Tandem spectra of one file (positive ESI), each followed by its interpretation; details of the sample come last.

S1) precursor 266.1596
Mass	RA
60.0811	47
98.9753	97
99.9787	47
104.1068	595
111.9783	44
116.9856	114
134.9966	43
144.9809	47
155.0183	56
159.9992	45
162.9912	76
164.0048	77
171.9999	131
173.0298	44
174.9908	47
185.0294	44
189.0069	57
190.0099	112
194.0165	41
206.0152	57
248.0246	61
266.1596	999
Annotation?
Neutral losses: C6H10O5 to 104.1068. Ion formula C11H24NO6+; adduct and structure open. A better scan would help confirm this. tR 0.3 min.

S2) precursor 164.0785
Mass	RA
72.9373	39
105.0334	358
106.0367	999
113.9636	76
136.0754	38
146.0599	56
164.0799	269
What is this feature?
Ion formula C10H11O2+; adduct and structure open. The selected precursor is its M+1 isotope peak. tR 0.7 min.

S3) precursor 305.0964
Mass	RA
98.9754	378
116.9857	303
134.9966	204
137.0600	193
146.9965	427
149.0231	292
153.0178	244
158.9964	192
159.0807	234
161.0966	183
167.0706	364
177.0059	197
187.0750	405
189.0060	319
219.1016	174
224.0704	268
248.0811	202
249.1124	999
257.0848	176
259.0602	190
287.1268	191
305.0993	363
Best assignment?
Fragments with one fitting formula: 167.0706 C9H11O3+, 137.0600 C8H9O2+. No confident formula. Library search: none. tR 3.0 min.

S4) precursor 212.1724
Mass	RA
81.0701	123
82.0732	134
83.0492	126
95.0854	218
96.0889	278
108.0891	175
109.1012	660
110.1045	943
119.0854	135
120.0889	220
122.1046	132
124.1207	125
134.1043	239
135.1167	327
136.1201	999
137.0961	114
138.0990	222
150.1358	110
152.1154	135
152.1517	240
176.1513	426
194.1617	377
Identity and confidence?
Neutral losses: H2O to 194.1617, 2 H2O to 176.1513, C2H4O2 to 152.1517. Ion formula C13H23O2+; adduct and structure open. The selected precursor is its M+1 isotope peak. tR 3.3 min.

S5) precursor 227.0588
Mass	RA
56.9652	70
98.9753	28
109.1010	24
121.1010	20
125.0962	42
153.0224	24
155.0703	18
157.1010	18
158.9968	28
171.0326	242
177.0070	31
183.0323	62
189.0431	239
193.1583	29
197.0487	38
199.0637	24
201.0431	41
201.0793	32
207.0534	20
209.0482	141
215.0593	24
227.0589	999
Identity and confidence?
Reads as metal adduct ion. Estimated probability 0.64. tR 3.3 min.

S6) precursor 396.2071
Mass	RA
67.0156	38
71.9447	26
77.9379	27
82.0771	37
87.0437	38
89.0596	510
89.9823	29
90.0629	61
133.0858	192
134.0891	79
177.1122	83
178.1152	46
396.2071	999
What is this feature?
Fragments with one fitting formula: 133.0858 C6H13O3+, 89.0596 C4H9O2+, 87.0437 C4H7O2+. No confident formula. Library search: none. tR 3.3 min.

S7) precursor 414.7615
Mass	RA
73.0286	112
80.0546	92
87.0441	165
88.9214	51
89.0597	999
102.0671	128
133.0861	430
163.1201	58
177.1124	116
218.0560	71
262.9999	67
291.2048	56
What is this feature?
Fragments with one fitting formula: 133.0861 C6H13O3+, 89.0597 C4H9O2+, 87.0441 C4H7O2+. No confident formula. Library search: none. tR 3.4 min.

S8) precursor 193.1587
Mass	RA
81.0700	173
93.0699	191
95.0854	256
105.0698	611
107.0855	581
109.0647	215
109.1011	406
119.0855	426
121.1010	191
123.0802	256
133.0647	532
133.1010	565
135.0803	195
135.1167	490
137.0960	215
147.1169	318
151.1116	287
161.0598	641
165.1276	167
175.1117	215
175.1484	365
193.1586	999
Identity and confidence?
Neutral losses: H2O to 175.1484, C3H6 to 151.1116, C2H6O to 147.1169, C4H8 to 137.0960. Ion formula C13H21O+; adduct and structure open. Estimated probability 1.00. tR 3.6 min.

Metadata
MS platform: Q Exactive
Method: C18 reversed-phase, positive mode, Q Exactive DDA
Run type: blank
Study: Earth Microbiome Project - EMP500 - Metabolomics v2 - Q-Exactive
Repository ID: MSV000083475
